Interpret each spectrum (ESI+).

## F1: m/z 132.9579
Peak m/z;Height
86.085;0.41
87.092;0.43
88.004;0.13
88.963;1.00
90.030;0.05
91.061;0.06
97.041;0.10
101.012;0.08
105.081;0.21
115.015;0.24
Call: Reads as inorganic or metal-containing ion. This scan alone may not settle the call. Confidence 0.76. Observed at 325 s.

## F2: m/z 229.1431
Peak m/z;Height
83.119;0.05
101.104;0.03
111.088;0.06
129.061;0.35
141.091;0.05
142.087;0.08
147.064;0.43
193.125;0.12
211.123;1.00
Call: Ion formula C12H21O4+; adduct and structure open. This scan alone may not settle the call. Some main peaks are unassigned, so the spectrum may be mixed. Observed at 326 s.

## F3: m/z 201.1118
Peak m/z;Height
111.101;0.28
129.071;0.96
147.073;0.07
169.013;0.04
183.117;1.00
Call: Best ion formula, uncertain: C10H17O4+. This scan alone may not settle the call. Observed at 326 s.

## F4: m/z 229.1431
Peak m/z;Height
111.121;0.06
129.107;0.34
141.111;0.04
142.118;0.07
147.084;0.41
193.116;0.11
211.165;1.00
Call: Best ion formula, uncertain: C12H21O4+. This scan alone may not settle the call. Some main peaks are unassigned, so the spectrum may be mixed. Observed at 327 s.

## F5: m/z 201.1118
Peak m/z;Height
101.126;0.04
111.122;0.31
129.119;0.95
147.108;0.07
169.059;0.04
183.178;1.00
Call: Best ion formula, uncertain: C10H17O4+. This scan alone may not settle the call. Some main peaks are unassigned, so the spectrum may be mixed. Observed at 327 s.

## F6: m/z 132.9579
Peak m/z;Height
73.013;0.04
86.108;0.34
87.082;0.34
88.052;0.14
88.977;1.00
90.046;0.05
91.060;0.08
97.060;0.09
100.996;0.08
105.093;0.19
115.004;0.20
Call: Reads as inorganic or metal-containing ion. This scan alone may not settle the call. Confidence 0.77. Observed at 328 s.

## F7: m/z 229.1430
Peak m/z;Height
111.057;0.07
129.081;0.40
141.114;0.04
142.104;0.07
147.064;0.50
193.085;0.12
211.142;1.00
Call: Best ion formula, uncertain: C12H21O4+. This scan alone may not settle the call. Some main peaks are unassigned, so the spectrum may be mixed. Observed at 328 s.

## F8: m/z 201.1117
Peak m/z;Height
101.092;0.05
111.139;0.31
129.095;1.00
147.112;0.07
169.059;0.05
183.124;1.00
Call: Best ion formula, uncertain: C10H17O4+. This scan alone may not settle the call. Some main peaks are unassigned, so the spectrum may be mixed. Observed at 328 s.

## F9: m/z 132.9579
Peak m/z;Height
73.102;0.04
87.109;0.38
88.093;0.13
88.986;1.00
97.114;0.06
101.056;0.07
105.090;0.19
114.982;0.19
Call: Reads as inorganic or metal-containing ion. This scan alone may not settle the call. Confidence 0.74. Observed at 329 s.

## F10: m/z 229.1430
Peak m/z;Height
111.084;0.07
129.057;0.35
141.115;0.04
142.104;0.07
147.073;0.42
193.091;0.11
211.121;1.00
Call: Best ion formula, uncertain: C12H21O4+. This scan alone may not settle the call. Some main peaks are unassigned, so the spectrum may be mixed. Observed at 329 s.

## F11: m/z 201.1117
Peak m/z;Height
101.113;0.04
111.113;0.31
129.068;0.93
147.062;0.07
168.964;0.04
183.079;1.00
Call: Best ion formula, uncertain: C10H17O4+. This scan alone may not settle the call. Some main peaks are unassigned, so the spectrum may be mixed. Observed at 330 s.

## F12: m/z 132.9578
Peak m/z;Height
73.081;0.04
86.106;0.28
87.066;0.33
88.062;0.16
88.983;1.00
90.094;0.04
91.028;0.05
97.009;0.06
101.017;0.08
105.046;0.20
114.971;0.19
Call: Reads as inorganic or metal-containing ion. This scan alone may not settle the call. Confidence 0.55. Observed at 330 s.

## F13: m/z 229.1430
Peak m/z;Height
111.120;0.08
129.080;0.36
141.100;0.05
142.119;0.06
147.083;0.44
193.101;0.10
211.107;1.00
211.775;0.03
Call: Best ion formula, uncertain: C12H21O4+. This scan alone may not settle the call. Some main peaks are unassigned, so the spectrum may be mixed. Observed at 330 s.

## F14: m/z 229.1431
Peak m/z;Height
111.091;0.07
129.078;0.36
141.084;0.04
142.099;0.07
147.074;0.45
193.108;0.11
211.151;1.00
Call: Best ion formula, uncertain: C12H21O4+. This scan alone may not settle the call. Some main peaks are unassigned, so the spectrum may be mixed. Observed at 332 s.

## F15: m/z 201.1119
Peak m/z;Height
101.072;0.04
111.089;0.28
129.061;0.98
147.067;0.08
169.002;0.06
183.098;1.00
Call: Best ion formula, uncertain: C10H17O4+. This scan alone may not settle the call. Some main peaks are unassigned, so the spectrum may be mixed. Observed at 332 s.

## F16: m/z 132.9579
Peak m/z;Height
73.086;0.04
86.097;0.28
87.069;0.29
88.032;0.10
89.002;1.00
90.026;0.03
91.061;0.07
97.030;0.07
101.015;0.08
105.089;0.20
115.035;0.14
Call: Reads as inorganic or metal-containing ion. This scan alone may not settle the call. Confidence 0.75. Observed at 332 s.

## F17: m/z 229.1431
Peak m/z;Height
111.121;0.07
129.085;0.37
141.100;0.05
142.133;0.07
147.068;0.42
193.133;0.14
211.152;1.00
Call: Ion formula C12H21O4+; adduct and structure open. This scan alone may not settle the call. Some main peaks are unassigned, so the spectrum may be mixed. Observed at 333 s.

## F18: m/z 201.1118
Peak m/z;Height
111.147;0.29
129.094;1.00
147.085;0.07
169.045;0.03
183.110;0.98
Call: Best ion formula, uncertain: C10H17O4+. This scan alone may not settle the call. Some main peaks are unassigned, so the spectrum may be mixed. Observed at 333 s.

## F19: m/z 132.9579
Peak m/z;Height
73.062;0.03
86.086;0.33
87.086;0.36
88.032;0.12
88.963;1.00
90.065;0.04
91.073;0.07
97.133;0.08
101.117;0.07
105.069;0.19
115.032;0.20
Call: Reads as inorganic or metal-containing ion. This scan alone may not settle the call. Confidence 0.72. Observed at 333 s.

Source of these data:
Instrument: LTQ Orbitrap Velos (Thermo Scientific)
Study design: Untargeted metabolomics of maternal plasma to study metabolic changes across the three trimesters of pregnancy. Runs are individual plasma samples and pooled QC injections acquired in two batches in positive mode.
Run type: pooled QC
Study: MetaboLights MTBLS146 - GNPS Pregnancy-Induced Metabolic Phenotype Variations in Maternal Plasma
Keywords: Homo sapiens
